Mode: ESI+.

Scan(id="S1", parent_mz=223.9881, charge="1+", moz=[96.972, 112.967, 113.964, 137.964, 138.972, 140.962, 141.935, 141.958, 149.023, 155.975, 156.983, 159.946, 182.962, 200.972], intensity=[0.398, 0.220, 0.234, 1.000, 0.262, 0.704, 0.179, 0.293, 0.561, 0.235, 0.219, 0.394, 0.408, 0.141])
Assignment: Reads as inorganic or metal-containing ion. Estimated probability 0.80. Eluted at 14.2 min.

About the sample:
Organisms in the study include: Bacteria, Fungi
Acquired on: Q Exactive Plus
Preparation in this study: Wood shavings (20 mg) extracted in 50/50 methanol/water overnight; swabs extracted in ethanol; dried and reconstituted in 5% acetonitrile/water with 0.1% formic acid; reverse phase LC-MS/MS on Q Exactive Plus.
Sample metadata: method: reverse phase LC-MS/MS, Q Exactive Plus; material: wood shavings extract; extract: 50% methanol soak
Dataset: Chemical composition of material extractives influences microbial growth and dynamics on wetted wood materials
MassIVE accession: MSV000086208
